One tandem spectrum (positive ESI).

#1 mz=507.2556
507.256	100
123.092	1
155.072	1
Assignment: Ion formula C22H44KO10+; adduct and structure open. Another ion of the same compound would help confirm this. RT 206 s.

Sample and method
Organism: Homo sapiens
Acquired on: Q Exactive
Preparation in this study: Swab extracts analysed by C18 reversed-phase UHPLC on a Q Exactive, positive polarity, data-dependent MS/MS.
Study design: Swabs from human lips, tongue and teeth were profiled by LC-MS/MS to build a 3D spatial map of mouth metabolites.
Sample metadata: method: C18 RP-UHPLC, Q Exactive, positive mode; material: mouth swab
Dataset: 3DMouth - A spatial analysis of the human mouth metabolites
